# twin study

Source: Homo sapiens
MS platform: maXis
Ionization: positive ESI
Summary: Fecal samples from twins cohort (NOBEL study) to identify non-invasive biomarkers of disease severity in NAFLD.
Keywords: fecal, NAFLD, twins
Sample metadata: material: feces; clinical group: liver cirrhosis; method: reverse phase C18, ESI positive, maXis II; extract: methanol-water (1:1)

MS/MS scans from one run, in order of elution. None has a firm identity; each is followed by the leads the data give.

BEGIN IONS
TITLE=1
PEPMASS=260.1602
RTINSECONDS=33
197.1299 100
242.1499 89 C11H20N3O3+
243.1339 54 C11H19N2O4+
84.0451 53 C4H6NO+
86.0956 41 C5H12N+
100.0733 25
132.1009 23 C6H14NO2+
196.1430 21 C10H18N3O+
260.1616 18 C11H22N3O4+ (precursor)
171.1098 17
244.1338 15
244.1529 14
83.0626 13
101.0707 13 C4H9N2O+
157.1339 12 C8H17N2O+
198.1220 11 C9H16N3O2+
115.1157 9
240.1581 9
144.0784 8
75.0542 8 C2H7N2O+
85.0770 8 C4H9N2+
158.1379 7
174.0242 7
151.0965 7 C6H15O4+
90.0541 6 C3H8NO2+
101.0525 6
123.0431 6 C7H7O2+
129.0667 6
END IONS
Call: C11H22N3O4+; most likely C11H21N3O4 as [M+H]+. No structure assigned. Likely class: Carboxylic acids and derivatives.
Structure candidates for C11H21N3O4 [M+H]+, most likely first: Gln-Ile, CCC(C)C(NC(=O)C(N)CCC(N)=O)C(=O)O, p=0.10; Gln-Leu, CC(C)CC(NC(=O)C(N)CCC(N)=O)C(=O)O, p=0.06; other, p=0.84

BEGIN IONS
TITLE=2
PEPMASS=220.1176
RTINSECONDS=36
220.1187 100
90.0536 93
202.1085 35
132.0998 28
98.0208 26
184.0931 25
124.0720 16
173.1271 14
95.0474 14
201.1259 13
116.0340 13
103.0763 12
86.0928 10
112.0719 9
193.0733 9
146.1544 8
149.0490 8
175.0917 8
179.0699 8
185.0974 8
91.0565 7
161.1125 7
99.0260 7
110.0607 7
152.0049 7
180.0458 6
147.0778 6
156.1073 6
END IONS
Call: Tentatively pantothenic acid, CC(C)(CO)C(O)C(=O)NCCC(=O)O (C9H17NO5, [M+H]+).

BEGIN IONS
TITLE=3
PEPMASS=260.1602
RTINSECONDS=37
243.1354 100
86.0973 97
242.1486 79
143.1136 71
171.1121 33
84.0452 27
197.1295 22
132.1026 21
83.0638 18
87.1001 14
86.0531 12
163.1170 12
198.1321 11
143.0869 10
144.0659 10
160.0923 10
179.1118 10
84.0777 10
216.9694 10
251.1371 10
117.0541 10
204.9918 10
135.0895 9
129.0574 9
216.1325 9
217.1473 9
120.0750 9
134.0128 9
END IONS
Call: C11H22N3O4+; most likely C11H21N3O4 as [M+H]+. No structure assigned.

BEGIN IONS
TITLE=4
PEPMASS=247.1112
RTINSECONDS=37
116.0715 100
104.0532 62 C4H10NS+
247.1119 47 C10H19N2O3S+ (precursor)
201.1237 17 C9H17N2O3+
230.0838 17 C10H16NO3S+
186.0457 13 C7H10N2O2S+•
164.0848 13
115.0504 12 C4H7N2O2+
221.1292 12
111.0944 12
120.0807 12 C8H10N+
121.0667 11 C5H13OS+
125.0722 11
117.0692 10 C9H9+
182.0871 10
84.0763 9
110.0711 9
176.0899 9
242.7477 9
207.1152 9
86.0965 9 C5H12N+
143.0450 9 C5H7N2O3+
143.1103 9
165.0916 9 C10H13O2+
200.1085 9
212.0884 9
219.0230 9
132.1033 8
END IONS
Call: Best ion formula, uncertain: C10H19N2O3S+.
Structure candidates for C10H18N2O3S [M+H]+, most likely first: Methionylproline, CSCCC(N)C(=O)N1CCCC1C(=O)O, p=0.40; other, p=0.60

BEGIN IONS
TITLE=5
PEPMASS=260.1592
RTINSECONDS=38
143.1162 100 C7H15N2O+
171.1125 67 C8H15N2O2+
129.1073 23
132.0995 22
86.0974 20 C5H12N+
126.0906 16 C7H12NO+
201.1303 14
150.0506 14 C3H8N3O4+
152.1393 13
112.0887 12
203.1247 12
164.0160 12
214.0935 11 C9H14N2O4+•
172.1148 11
102.0511 10
113.0829 10
138.0935 10
84.0822 10
113.0703 10 C5H9N2O+
197.1197 10
171.9797 9
136.0406 9
216.9969 9
241.0526 9
86.0800 8
121.0817 8
252.1289 8
201.0710 7
END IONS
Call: Ion formula C11H22N3O4+; adduct and structure open. A better scan would help confirm this.
Structure candidates, most likely first: Pyroglutamylleucine, CC(C)CC(NC(=O)C1CCC(=O)N1)C(=O)O as [M+NH4]+, p=0.12; CC(C)CC(NC(=O)CCC(N)C(N)=O)C(=O)O as [M+H]+ (in silico), p=0.04; other, p=0.84

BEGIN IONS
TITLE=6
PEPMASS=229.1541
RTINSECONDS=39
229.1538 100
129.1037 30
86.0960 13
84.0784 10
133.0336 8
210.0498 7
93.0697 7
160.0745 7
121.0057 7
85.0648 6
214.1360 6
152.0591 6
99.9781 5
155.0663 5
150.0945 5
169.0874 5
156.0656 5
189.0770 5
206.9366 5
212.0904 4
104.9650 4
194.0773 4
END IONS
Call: Ion formula C11H21N2O3+; adduct and structure open. A better scan would help confirm this.

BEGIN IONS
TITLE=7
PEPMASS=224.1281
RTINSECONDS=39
165.0536 100 C9H9O3+
121.0278 59 C7H5O2+
224.1290 45 C12H18NO3+ (precursor)
120.0798 20 C8H10N+
166.0538 15
84.0793 9 C5H10N+
83.0593 5
131.0541 5
133.0536 5
188.0732 5
91.0541 4 C7H7+
113.0375 4 C9H5+
122.0288 4
194.0414 4
118.9346 4
216.1078 4
171.1128 4
86.0956 3
160.0917 3
180.9967 3
END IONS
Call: C12H18NO3+; most likely C12H18NO3 as [M]+. No structure assigned.
Structure candidates for C12H18NO3 [M]+, most likely first: 4-Hydroxybenzoylcholine, C[N+](C)(C)CCOC(=O)c1ccc(O)cc1, p=0.30; other, p=0.70

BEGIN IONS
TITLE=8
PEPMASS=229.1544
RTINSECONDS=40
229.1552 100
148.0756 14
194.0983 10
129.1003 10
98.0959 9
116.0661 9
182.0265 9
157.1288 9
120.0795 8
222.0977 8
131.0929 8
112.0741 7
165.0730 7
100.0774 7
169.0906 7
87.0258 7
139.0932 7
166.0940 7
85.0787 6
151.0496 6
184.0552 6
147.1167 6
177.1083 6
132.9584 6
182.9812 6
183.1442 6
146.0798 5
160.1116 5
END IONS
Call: Best ion formula, uncertain: C11H21N2O3+.

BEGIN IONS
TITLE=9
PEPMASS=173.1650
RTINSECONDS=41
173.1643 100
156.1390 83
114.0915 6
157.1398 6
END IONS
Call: Ion formula C9H21N2O+; adduct and structure open. A better scan would help confirm this.

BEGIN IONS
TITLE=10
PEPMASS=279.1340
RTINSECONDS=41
136.0754 100 C8H10NO+
116.0703 74 C5H10NO2+
119.0470 21
279.1358 20 C14H19N2O4+ (precursor)
91.0543 17 C7H7+
137.0761 14
117.0755 12
114.0554 11 C5H8NO2+
118.0626 6
262.1024 5
215.1435 4
88.0413 3
END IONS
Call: Likely tyrosyl-proline, NC(Cc1ccc(O)cc1)C(=O)N1CCCC1C(=O)O or a close isomer (C14H18N2O4, [M+H]+). Likely class: Carboxylic acids and derivatives.
Structure candidates for C14H18N2O4 [M+H]+, most likely first: tyrosyl-proline, NC(Cc1ccc(O)cc1)C(=O)N1CCCC1C(=O)O, p=0.76; other, p=0.24

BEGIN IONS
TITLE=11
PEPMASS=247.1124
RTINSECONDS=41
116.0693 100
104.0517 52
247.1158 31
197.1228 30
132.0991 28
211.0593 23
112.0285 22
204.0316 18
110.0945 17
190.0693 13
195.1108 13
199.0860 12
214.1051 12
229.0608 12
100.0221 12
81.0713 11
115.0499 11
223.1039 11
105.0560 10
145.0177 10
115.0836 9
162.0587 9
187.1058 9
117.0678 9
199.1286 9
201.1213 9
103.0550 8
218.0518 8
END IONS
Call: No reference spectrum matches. Formula: undetermined. Fragments with one fitting formula: 103.0550 C8H7+.

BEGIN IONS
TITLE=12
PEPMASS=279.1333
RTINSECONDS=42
136.0741 100 C8H10NO+
116.0692 64 C5H10NO2+
137.0774 31
279.1358 23 C14H19N2O4+ (precursor)
91.0527 19 C7H7+
119.0471 11
129.1176 9
118.0659 8 C8H8N+
146.0592 7 C9H8NO+
262.1192 7
155.0841 6 C12H11+
196.1459 6
218.7808 6
224.1265 6 C12H18NO3+
225.2103 6
81.0350 6
126.0757 6
217.1668 6
239.1649 6
136.0972 5 C5H14NO3+
85.0293 5 C4H5O2+
277.1166 5
105.0518 5
109.0637 5 C7H9O+
215.1460 5
171.0635 5 C8H11O4+
190.0673 4
253.1156 4 C12H17N2O4+
END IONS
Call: Tentatively tyrosyl-proline, NC(Cc1ccc(O)cc1)C(=O)N1CCCC1C(=O)O or a related isomer (C14H18N2O4, [M+H]+). Likely class: Carboxylic acids and derivatives.
Structure candidates for C14H18N2O4 [M+H]+, most likely first: tyrosyl-proline, NC(Cc1ccc(O)cc1)C(=O)N1CCCC1C(=O)O, p=0.24; other, p=0.76

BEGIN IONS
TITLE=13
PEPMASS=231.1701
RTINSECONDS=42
86.0964 100 C5H12N+
231.1684 11 C11H23N2O3+ (precursor)
118.0870 7 C5H12NO2+
215.0927 7
84.0785 4
END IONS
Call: C11H23N2O3+; most likely C11H22N2O3 as [M+H]+. No structure assigned. A better scan would help confirm this.

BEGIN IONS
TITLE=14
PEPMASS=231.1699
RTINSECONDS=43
86.0966 100 C5H12N+
231.1694 51 C11H23N2O3+ (precursor)
185.1639 6 C10H21N2O+
87.0992 5
END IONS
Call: Tentatively H-Ile-Val-OH, CCC(C)C(N)C(=O)NC(C(=O)O)C(C)C or a related isomer (C11H22N2O3, [M+H]+). Likely class: Carboxylic acids and derivatives.
Structure candidates for C11H22N2O3 [M+H]+, most likely first: H-Ile-Val-OH, CCC(C)C(N)C(=O)NC(C(=O)O)C(C)C, p=0.52; Leucylvaline, CC(C)CC(N)C(=O)NC(C(=O)O)C(C)C, p=0.06; other, p=0.42

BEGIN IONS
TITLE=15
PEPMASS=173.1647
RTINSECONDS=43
156.1382 100 C9H18NO+
173.1634 83 C9H21N2O+ (precursor)
85.0642 12 C5H9O+
132.0815 12
139.0189 10
128.0546 9
157.1382 7
114.0904 7 C6H12NO+
84.0796 6 C5H10N+
148.1105 6
113.0525 5
154.0719 5
150.0880 5
84.9589 3
END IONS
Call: C9H21N2O+; most likely C9H20N2O as [M+H]+. No structure assigned. A better scan would help confirm this.

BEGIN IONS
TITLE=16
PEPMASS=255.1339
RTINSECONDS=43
175.1221 100 C11H15N2+
148.1120 97 C10H14N+
84.0823 22
176.1244 22
149.1173 15
133.0839 13
148.0730 10
237.1267 9
163.1233 9 C10H15N2+
94.0671 9
86.0961 8 C5H12N+
87.0443 8 C4H7O2+
219.1086 8
84.0427 8
120.0830 8
82.0663 7
166.0848 7 C9H12NO2+
144.0893 7
150.0537 7 C8H8NO2+
165.1409 7
149.0780 7
214.1197 6
132.9567 6
96.0786 6
128.0626 6
138.0853 6
130.0621 6
220.0894 6
END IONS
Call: Tentatively pyrraline, NC(CCCCn1c(C=O)ccc1CO)C(=O)O (C12H18N2O4, [M+H]+).
Structure candidates for C12H18N2O4 [M+H]+, most likely first: pyrraline, NC(CCCCn1c(C=O)ccc1CO)C(=O)O, p=0.51; other, p=0.49

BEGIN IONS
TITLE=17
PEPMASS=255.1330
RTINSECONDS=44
175.1213 100 C11H15N2+
148.1112 86 C10H14N+
84.0802 22 C5H10N+
237.1241 20 C12H17N2O3+
158.0941 18
176.1230 18
120.0813 13 C8H10N+
149.1147 12
176.1074 11 C11H14NO+
82.0628 10
219.1133 8 C12H15N2O2+
163.1228 8 C10H15N2+
94.0657 7 C6H8N+
130.0826 7
191.1148 6
197.1278 6 C10H17N2O2+
202.0827 5
130.0641 5 C9H8N+
96.0562 5
108.0759 5
148.0800 5
174.1008 5
135.0502 5
211.1302 5
255.1313 5 C12H19N2O4+ (precursor)
96.0798 5 C6H10N+
150.9679 5
228.1746 5
END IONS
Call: Tentatively pyrraline, NC(CCCCn1c(C=O)ccc1CO)C(=O)O (C12H18N2O4, [M+H]+). Likely class: Carboxylic acids and derivatives.
Structure candidates for C12H18N2O4 [M+H]+, most likely first: pyrraline, NC(CCCCn1c(C=O)ccc1CO)C(=O)O, p=0.67; NC(CCCCc1cc(CO)[nH]c1C=O)C(=O)O, p=0.04; other, p=0.29

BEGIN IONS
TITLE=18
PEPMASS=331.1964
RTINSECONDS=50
186.1237 100 C8H16N3O2+
199.1821 76
86.0958 76 C5H12N+
185.1652 49 C10H21N2O+
213.1544 47
231.1695 47 C11H23N2O3+
214.1168 29 C9H16N3O3+
233.1476 25 C10H21N2O4+
241.0778 23
251.1100 23
169.0976 21 C8H13N2O2+
149.0549 19 C4H9N2O4+
215.1289 18 C12H15N4+
167.0394 15
288.1276 15
177.0914 14 C11H13O2+
156.1473 14
233.0958 14
156.1032 13
141.1033 13
298.1024 13
87.0927 12
96.0444 12 C5H6NO+
174.0423 12 C9H6N2O2+•
227.1448 12
199.0280 12
214.1569 12
192.1122 11
END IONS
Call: C14H27N4O5+; most likely C14H26N4O5 as [M+H]+. No structure assigned. A better scan would help confirm this.

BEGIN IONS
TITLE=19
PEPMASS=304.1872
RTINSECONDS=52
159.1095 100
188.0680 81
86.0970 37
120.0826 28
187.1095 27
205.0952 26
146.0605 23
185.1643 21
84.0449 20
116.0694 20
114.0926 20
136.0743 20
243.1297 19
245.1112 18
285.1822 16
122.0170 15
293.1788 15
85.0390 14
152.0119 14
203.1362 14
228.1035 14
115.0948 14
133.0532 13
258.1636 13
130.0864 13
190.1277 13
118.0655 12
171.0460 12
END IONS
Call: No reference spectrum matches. Formula: undetermined. Fragments with one fitting formula: 130.0864 C6H12NO2+, 116.0694 C5H10NO2+, 86.0970 C5H12N+, 85.0390 C3H5N2O+, 84.0449 C4H6NO+. Often a marker: 86.0970 (leucine or isoleucine immonium), 84.0449 (glutamate or glutamine fragment); isomers are possible.
